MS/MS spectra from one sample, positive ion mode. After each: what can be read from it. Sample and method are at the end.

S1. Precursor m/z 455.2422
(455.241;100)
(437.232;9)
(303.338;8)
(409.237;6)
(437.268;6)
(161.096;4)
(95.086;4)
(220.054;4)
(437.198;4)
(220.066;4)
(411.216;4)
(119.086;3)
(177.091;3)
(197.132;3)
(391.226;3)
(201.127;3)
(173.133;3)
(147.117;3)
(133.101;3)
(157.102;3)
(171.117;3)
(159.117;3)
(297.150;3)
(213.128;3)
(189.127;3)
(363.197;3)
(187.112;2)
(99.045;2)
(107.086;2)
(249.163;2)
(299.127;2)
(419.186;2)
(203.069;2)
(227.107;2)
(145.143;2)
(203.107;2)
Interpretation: Fragments with one fitting formula: 173.133 C13H17+, 171.117 C13H15+, 159.117 C12H15+, 157.102 C12H13+, 147.117 C11H15+, 133.101 C10H13+, 119.086 C9H11+, 95.086 C7H11+. No formula scored well. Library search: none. It comes off at 649 s.

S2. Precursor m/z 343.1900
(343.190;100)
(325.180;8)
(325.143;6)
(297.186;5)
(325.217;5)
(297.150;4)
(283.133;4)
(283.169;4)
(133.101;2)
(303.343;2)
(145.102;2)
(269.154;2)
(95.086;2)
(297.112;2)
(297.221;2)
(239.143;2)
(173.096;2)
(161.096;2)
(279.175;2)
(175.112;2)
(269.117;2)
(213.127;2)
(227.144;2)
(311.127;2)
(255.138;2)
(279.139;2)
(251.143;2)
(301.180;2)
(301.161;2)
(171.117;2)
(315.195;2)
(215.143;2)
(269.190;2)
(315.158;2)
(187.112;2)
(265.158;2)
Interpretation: Mass differences fit H2O to 325.180, CH2O2 to 297.186, C2H6O to 297.150, C2H4O2 to 283.169. Fragments with one fitting formula: 171.117 C13H15+, 145.102 C11H13+, 133.101 C10H13+, 95.086 C7H11+. No formula scored well. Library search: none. It comes off at 651 s.

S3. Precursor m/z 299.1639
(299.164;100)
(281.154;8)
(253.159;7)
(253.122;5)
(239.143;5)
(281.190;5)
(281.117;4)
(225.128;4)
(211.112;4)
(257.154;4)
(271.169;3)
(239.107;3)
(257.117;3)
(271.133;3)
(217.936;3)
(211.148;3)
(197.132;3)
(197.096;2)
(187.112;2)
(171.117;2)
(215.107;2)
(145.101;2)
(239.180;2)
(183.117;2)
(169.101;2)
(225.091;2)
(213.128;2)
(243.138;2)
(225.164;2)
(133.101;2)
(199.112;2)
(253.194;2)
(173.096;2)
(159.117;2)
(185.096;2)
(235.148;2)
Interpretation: Mass differences fit H2O to 281.154, CH2O2 to 253.159, C2H6O to 253.122, C2H4O2 to 239.143. Assigned ions: 239.143 C17H19O+, 239.107 C16H15O2+, 225.128 C16H17O+. Composition C19H23O3+; not identified further. It comes off at 643 s.

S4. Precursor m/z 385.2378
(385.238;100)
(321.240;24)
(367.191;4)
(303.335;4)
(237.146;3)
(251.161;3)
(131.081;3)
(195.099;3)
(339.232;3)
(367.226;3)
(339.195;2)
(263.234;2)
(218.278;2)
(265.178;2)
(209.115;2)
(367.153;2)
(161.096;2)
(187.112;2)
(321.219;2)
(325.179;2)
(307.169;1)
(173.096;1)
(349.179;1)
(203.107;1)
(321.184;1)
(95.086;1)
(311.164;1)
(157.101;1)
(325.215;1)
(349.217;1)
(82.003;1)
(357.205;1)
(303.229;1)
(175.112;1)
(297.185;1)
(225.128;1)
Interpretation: Fragments: 203.107 C13H15O2+, 187.112 C13H15O+, 173.096 C12H13O+, 161.096 C11H13O+. Best ion formula, uncertain: C24H33O4+. It comes off at 653 s.

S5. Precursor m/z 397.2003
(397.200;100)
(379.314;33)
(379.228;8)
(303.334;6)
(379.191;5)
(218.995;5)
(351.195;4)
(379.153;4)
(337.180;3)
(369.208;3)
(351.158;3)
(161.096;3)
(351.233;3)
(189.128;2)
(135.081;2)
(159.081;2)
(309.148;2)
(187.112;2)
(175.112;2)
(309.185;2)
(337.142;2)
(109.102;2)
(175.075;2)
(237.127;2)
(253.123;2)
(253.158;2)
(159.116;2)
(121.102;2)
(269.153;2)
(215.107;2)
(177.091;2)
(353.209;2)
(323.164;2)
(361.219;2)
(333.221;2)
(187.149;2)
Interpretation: Mass differences fit H2O to 379.191. Fragments with one fitting formula: 121.102 C9H13+, 109.102 C8H13+. No formula scored well. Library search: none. It comes off at 645 s.

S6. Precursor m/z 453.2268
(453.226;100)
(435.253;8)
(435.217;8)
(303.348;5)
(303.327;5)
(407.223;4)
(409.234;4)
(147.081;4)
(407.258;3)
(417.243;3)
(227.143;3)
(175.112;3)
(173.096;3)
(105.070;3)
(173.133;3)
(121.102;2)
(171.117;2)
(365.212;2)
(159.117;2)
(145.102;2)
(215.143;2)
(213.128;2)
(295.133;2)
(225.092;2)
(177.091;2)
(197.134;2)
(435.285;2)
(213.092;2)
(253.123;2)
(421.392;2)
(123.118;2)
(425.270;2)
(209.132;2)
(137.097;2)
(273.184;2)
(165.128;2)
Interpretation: Mass differences fit CH2O2 to 407.223. Fragments with one fitting formula: 173.133 C13H17+, 171.117 C13H15+, 159.117 C12H15+, 145.102 C11H13+, 137.097 C9H13O+, 123.118 C9H15+, 121.102 C9H13+, 105.070 C8H9+. No formula scored well. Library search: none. It comes off at 659 s.

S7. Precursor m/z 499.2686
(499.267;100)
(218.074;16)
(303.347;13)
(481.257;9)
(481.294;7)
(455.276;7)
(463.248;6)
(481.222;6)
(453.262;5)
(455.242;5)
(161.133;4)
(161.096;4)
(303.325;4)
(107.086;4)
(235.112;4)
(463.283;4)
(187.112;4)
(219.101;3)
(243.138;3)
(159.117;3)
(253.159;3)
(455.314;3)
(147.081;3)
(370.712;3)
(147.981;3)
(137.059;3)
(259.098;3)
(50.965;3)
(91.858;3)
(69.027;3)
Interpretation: Fragments with one fitting formula: 161.133 C12H17+, 159.117 C12H15+, 107.086 C8H11+. No formula scored well. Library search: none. It comes off at 649 s.

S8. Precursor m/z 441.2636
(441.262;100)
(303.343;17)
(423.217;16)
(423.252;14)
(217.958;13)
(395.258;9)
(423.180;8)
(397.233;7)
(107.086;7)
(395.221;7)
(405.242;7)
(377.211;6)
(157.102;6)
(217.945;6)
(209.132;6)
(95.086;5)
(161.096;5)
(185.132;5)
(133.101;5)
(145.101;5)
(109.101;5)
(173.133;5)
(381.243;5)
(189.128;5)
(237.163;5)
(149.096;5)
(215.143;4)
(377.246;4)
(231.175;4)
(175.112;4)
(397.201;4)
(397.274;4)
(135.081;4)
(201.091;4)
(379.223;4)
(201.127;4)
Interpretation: Mass differences fit C2H4O2 to 381.243. Fragments with one fitting formula: 173.133 C13H17+, 157.102 C12H13+, 145.101 C11H13+, 135.081 C9H11O+, 133.101 C10H13+, 109.101 C8H13+, 107.086 C8H11+, 95.086 C7H11+. No formula scored well. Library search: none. It comes off at 654 s.

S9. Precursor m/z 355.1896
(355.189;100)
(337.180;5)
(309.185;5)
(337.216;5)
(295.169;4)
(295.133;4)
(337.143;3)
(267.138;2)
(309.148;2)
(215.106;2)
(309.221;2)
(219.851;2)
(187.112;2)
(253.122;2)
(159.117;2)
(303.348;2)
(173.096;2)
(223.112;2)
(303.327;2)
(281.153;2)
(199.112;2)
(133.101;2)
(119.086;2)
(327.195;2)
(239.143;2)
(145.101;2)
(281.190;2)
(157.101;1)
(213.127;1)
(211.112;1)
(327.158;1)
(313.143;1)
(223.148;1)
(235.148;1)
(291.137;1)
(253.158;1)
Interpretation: Mass differences fit H2O to 337.180, CH2O2 to 309.185, C2H6O to 309.148, C2H4O2 to 295.169. Fragments with one fitting formula: 157.101 C12H13+, 145.101 C11H13+, 133.101 C10H13+, 119.086 C9H11+. No formula scored well. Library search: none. It comes off at 658 s.

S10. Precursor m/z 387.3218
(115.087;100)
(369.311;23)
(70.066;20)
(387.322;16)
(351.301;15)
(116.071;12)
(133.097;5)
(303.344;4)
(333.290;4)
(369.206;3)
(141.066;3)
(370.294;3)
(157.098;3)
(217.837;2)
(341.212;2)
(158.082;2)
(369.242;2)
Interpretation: Assigned ions: 369.311 C21H41N2O3+, 115.087 C5H11N2O+. Tentatively 3-hydroxyhexadecanoyl ornithine, CCCCCCCCCCCCCC(O)CC(=O)NC(CCCN)C(=O)O or a related isomer (C21H42N2O4, [M+H]+). Class: Carboxylic acids and derivatives. It comes off at 649 s.
Candidates for C21H42N2O4 [M+H]+, with the chance of each: 3-hydroxyhexadecanoyl ornithine, CCCCCCCCCCCCCC(O)CC(=O)NC(CCCN)C(=O)O (0.55); not listed (0.45)

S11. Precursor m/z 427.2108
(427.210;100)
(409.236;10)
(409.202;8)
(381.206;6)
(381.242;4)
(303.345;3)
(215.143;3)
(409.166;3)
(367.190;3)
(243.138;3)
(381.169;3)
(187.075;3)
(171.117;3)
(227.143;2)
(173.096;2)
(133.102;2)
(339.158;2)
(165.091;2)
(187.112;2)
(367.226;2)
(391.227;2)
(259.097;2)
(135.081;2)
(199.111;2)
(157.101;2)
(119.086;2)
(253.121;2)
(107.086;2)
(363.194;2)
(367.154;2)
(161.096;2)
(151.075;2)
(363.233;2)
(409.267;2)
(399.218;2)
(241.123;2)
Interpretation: Mass differences fit H2O to 409.202, CO to 399.218, CH2O2 to 381.206. Fragments with one fitting formula: 157.101 C12H13+, 133.102 C10H13+, 119.086 C9H11+, 107.086 C8H11+. No formula scored well. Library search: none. It comes off at 644 s.

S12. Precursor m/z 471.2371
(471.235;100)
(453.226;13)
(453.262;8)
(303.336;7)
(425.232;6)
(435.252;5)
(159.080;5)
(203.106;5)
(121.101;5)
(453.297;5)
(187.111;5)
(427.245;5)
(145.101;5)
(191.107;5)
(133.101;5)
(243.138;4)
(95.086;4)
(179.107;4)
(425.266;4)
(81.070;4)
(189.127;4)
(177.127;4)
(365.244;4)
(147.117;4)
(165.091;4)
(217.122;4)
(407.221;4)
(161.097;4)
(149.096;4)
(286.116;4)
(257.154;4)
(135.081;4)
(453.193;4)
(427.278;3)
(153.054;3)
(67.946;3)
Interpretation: Mass differences fit CH2O2 to 425.232. Fragments with one fitting formula: 145.101 C11H13+, 135.081 C9H11O+, 133.101 C10H13+, 121.101 C9H13+, 95.086 C7H11+, 81.070 C6H9+. No formula scored well. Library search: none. It comes off at 643 s.

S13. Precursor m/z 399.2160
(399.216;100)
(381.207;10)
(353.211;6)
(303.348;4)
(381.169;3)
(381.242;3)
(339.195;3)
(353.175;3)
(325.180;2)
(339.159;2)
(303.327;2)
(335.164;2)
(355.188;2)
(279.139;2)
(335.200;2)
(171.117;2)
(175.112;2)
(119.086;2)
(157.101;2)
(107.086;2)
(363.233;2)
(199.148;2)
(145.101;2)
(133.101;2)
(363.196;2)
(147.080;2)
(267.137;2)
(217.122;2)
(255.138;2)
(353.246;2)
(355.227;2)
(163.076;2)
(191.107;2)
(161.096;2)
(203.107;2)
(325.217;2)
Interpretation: Mass differences fit H2O to 381.207, CH2O2 to 353.211, C2H6O to 353.175, C2H4O2 to 339.195. Fragments with one fitting formula: 171.117 C13H15+, 157.101 C12H13+, 145.101 C11H13+, 133.101 C10H13+, 119.086 C9H11+, 107.086 C8H11+. No formula scored well. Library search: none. It comes off at 645 s.

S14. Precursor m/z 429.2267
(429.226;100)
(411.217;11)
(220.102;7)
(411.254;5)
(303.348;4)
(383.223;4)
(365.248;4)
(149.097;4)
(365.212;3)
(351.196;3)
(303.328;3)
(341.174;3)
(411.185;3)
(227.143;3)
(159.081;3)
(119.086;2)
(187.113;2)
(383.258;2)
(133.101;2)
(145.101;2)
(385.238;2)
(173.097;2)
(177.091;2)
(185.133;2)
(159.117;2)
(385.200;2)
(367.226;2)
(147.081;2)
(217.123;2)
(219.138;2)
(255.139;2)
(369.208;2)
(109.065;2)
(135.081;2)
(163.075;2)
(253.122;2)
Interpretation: Mass differences fit H2O to 411.217, CO2 to 385.238, CH2O2 to 383.223, CH2O2 + H2O to 365.212. Fragments with one fitting formula: 159.117 C12H15+, 149.097 C10H13O+, 145.101 C11H13+, 133.101 C10H13+, 119.086 C9H11+, 109.065 C7H9O+. No formula scored well. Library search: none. It comes off at 642 s.

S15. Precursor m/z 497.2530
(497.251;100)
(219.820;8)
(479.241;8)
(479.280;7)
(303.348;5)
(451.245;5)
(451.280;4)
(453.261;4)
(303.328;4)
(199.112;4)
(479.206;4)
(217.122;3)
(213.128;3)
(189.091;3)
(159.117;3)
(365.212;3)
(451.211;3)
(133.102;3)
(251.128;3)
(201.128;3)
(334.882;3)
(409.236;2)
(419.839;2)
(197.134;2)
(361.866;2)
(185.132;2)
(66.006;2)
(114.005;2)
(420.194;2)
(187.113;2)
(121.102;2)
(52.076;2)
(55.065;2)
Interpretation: Mass differences fit C5H8O4 to 365.212. Fragments with one fitting formula: 159.117 C12H15+, 133.102 C10H13+, 121.102 C9H13+. No formula scored well. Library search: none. It comes off at 655 s.

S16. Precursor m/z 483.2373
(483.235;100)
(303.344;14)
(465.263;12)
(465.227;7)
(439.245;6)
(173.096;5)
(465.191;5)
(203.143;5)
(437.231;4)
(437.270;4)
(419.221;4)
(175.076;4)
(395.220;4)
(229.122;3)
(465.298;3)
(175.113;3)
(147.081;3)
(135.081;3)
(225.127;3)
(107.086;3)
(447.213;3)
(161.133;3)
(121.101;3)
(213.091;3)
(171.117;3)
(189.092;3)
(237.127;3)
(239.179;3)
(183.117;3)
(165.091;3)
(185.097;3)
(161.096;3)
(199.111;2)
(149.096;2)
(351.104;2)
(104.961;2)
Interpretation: Fragments with one fitting formula: 171.117 C13H15+, 135.081 C9H11O+, 121.101 C9H13+, 107.086 C8H11+. No formula scored well. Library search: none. It comes off at 644 s.

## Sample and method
Mass spectrometer: Orbitrap QExactive HF
Preparation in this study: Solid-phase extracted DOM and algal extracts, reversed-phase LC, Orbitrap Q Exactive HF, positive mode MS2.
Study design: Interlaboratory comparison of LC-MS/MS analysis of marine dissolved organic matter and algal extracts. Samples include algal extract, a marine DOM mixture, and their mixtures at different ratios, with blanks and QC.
Run type: standard
Material: Suwannee River NOM reference standard
Dataset: DOM Interlab-LCMS 2021 - lab15
Repository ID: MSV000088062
